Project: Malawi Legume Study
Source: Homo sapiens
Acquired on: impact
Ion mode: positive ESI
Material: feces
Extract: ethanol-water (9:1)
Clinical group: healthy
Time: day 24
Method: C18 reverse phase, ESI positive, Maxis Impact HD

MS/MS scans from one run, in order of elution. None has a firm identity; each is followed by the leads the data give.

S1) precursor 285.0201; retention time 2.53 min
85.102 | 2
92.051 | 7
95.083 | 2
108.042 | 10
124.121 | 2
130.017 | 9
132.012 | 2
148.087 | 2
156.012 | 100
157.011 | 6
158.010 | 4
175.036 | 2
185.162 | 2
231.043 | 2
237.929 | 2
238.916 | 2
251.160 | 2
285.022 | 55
[M+H]+ of C10H9ClN4O2S; best candidate, uncertain: Sulfachloropyridazine, Nc1ccc(S(=O)(=O)Nc2ccc(Cl)nn2)cc1. A better scan would help confirm this. Confidence 0.54.
Annotated peaks: 285.022: C10H10ClN4O2S+ precursor | 156.012: C6H6NO2S+ | 130.017: C4H5ClN3+
Chance of each structure for C10H9ClN4O2S [M+H]+: Sulfachloropyridazine, Nc1ccc(S(=O)(=O)Nc2ccc(Cl)nn2)cc1 (54%) | Sulfaclozine, Nc1ccc(S(=O)(=O)Nc2cncc(Cl)n2)cc1 (33%) | sulfachlorpyrazine, Nc1ccc(S(=O)(=O)Nc2cnc(Cl)cn2)cc1 (3%) | none of these (10%)

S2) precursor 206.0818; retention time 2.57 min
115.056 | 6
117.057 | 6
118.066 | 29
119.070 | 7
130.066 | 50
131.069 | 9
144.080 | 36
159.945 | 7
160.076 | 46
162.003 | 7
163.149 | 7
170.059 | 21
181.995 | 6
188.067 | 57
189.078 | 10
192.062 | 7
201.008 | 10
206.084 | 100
Neutral losses: CH2O2 to 160.076. Small ions: 144.080 C10H10N+, 130.066 C9H8N+, 118.066 C8H8N+. Often a marker: 130.066 (indole methylene); isomers are possible.

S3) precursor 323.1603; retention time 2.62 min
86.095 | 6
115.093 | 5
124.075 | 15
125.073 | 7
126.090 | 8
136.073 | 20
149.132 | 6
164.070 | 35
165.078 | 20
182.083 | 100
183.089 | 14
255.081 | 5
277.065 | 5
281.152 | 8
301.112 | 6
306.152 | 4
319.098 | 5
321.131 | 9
Best ion formula, uncertain: C16H23N2O5+. Confidence 0.51.
Annotated peaks: 182.083: C9H12NO3+ | 164.070: C9H10NO2+ | 149.132: C11H17+ | 124.075: C7H10NO+

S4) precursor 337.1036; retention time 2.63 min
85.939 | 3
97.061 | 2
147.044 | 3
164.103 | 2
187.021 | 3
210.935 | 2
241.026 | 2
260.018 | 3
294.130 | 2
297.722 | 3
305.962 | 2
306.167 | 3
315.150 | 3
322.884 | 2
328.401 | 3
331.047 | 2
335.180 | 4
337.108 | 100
Composition C18H18NaO5+; not identified further. This ion alone may not settle the call.

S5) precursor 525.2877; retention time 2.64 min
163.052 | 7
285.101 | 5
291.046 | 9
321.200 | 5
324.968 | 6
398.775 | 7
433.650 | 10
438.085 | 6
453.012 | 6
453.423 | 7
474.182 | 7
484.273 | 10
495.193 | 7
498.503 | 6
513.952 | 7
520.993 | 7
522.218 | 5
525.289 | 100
Best ion formula, uncertain: C22H46NaO12+. This ion alone may not settle the call.

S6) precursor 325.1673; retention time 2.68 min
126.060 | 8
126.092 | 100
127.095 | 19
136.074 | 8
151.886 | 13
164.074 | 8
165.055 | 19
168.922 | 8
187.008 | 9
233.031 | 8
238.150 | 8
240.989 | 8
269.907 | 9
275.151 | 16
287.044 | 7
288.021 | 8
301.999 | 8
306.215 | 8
Unknown.

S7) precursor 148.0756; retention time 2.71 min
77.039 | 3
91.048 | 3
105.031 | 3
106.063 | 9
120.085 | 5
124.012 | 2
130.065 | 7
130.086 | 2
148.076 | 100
Best ion formula, uncertain: C9H10NO+. A better scan would help confirm this.

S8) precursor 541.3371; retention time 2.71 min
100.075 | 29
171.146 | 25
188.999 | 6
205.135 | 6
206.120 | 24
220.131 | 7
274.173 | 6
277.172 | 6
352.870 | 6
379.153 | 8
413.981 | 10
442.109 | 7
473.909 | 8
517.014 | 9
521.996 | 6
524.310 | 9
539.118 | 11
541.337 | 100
Best ion formula, uncertain: C30H45N4O5+. A better scan would help confirm this.

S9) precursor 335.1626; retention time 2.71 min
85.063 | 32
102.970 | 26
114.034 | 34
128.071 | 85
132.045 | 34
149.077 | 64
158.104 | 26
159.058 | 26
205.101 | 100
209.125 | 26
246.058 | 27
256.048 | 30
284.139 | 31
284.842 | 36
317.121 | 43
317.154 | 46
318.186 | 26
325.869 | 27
Best ion formula, uncertain: C17H23N2O5+. A better scan would help confirm this. Much of the strong signal is not assigned to this ion.

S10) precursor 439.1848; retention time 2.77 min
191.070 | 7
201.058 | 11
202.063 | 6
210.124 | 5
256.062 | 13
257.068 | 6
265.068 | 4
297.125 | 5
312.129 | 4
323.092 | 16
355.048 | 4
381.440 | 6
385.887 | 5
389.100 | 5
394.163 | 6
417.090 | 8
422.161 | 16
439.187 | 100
Best ion formula, uncertain: C24H27N2O6+. A better scan would help confirm this. Confidence 0.88.
Annotated peaks: 439.187: C24H27N2O6+ precursor | 422.161: C24H24NO6+ | 394.163: C23H24NO5+ | 323.092: C19H15O5+ | 297.125: C17H17N2O3+ | 256.062: C14H10NO4+ | 191.070: C11H11O3+

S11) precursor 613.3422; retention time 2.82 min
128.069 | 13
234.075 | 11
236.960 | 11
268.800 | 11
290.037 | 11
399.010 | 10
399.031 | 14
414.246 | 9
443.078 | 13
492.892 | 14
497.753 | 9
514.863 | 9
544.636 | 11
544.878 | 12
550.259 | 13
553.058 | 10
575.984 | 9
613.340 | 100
Composition C26H54NaO14+; not identified further. This ion alone may not settle the call.

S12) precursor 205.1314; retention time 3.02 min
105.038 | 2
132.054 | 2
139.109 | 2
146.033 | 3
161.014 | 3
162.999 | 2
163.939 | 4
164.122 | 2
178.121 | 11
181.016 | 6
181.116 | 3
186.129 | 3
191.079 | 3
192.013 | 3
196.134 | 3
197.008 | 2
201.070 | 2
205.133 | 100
Composition C10H18N2NaO+; not identified further. A better scan would help confirm this.

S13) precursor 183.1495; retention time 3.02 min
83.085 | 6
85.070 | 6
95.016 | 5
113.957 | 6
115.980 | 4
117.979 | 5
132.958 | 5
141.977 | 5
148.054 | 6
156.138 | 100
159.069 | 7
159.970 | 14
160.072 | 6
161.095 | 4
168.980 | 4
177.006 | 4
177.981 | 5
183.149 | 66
Ion C10H19N2O+, likely [M+H]+ of C10H18N2O; structure open. A better scan would help confirm this. Confidence 0.90.
Annotated peaks: 183.149: C10H19N2O+ precursor | 156.138: C9H18NO+ | 83.085: C6H11+

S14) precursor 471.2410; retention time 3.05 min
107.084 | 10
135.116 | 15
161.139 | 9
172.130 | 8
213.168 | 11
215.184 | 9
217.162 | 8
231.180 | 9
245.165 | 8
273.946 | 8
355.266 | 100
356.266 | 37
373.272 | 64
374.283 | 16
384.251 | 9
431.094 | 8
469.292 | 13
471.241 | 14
Best ion formula, uncertain: C24H39O7S+. Confidence 0.76.
Annotated peaks: 471.241: C24H39O7S+ precursor | 373.272: C24H37O3+ | 355.266: C21H39O2S+ | 217.162: C12H25OS+ | 215.184: C13H27S+ | 213.168: C13H25S+ | 135.116: C10H15+

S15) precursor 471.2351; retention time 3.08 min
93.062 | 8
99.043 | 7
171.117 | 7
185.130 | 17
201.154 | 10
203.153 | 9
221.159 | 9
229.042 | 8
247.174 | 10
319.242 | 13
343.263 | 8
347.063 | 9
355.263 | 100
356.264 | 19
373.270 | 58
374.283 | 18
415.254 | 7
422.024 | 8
Small ions: 171.117 C13H15+.

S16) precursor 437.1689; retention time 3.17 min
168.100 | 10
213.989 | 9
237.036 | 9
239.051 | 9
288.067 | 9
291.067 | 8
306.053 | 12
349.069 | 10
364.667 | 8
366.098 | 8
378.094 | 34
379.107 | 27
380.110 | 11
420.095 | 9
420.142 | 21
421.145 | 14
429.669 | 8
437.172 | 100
Best ion formula, uncertain: C24H25N2O6+. A better scan would help confirm this.

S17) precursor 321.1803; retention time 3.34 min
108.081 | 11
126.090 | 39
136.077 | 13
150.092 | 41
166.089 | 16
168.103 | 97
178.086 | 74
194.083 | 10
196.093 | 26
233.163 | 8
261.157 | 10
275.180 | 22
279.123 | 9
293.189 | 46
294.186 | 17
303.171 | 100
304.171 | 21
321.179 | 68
Ion C17H25N2O4+, likely [M+H]+ of C17H24N2O4; structure open. Confidence 0.87.
Annotated peaks: 321.179: C17H25N2O4+ precursor | 303.171: C17H23N2O3+ | 194.083: C10H12NO3+ | 178.086: C10H12NO2+ | 168.103: C9H14NO2+ | 150.092: C9H12NO+ | 126.090: C7H12NO+ | 108.081: C7H10N+

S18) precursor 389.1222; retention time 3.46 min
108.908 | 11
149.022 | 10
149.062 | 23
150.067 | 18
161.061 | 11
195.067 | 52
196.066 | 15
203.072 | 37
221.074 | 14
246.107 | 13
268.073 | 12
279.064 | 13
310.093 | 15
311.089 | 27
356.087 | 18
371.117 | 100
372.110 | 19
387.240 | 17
Best ion formula, uncertain: C20H21O8+. A better scan would help confirm this.

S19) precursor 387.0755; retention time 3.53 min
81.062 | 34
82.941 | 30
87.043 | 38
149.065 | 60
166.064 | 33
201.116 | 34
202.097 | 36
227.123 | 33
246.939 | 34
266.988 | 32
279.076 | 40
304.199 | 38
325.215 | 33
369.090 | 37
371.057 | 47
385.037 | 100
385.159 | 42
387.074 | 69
Small ions: 87.043 C4H7O2+.

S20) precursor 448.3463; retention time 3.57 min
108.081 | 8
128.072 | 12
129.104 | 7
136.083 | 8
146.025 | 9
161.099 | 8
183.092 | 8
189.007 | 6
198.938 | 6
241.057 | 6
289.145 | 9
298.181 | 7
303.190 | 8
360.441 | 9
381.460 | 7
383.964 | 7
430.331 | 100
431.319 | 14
Best ion formula, uncertain: C27H46NO4+. A better scan would help confirm this. Confidence 0.88.
Annotated peaks: 431.319: C27H43O4+ | 430.331: C27H44NO3+ | 108.081: C7H10N+

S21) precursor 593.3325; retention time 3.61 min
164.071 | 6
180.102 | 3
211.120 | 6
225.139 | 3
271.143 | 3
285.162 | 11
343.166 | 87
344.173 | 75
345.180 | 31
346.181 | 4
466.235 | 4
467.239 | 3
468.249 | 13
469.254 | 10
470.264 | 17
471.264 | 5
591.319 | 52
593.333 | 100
Ion C33H45N4O6+, likely [M+H]+ of C33H44N4O6; structure open. Confidence 0.86.
Annotated peaks: 593.333: C33H45N4O6+ precursor | 470.264: C26H36N3O5+ | 468.249: C26H34N3O5+ | 345.180: C19H25N2O4+ | 343.166: C19H23N2O4+ | 164.071: C9H10NO2+
Chance of each structure for C33H44N4O6 [M+H]+: CCC1=C(C)C(=O)NC1CC1=NC(=Cc2[nH]c(CC3NC(=O)C(CC)C3C)c(C)c2CCC(=O)O)C(CCC(=O)O)=C1C (in silico) (12%) | CCC=C(C)C(Cc1[nH]c(C=C2N=C(CC3NC(=O)C(C)=C3CC)C(C)=C2CCC(=O)O)c(CCC(=O)O)c1C)NC=O (4%) | none of these (84%)

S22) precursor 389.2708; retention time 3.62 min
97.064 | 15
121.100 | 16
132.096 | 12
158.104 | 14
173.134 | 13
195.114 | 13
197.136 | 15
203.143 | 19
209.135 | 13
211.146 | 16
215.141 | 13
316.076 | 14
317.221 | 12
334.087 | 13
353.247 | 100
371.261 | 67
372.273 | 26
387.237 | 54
Best ion formula, uncertain: C24H37O4+.

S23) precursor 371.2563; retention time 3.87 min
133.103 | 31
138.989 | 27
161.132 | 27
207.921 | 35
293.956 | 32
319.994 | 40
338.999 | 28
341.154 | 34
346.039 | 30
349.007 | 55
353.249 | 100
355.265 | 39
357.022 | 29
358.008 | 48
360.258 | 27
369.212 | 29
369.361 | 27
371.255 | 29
Composition C24H35O3+; not identified further. A better scan would help confirm this. Much of the strong signal is not assigned to this ion.

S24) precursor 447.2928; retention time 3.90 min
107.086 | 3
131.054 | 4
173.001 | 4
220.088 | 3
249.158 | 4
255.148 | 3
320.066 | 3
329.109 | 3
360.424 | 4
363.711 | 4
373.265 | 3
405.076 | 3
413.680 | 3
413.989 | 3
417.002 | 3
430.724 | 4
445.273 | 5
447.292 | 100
Best ion formula, uncertain: C21H44NaO8+. This ion alone may not settle the call.

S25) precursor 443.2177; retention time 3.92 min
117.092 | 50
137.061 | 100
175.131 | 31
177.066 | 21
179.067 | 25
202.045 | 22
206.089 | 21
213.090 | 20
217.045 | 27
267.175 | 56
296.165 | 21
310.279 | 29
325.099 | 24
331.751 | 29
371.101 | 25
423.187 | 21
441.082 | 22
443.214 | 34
Small ions: 117.092 C6H13O2+.
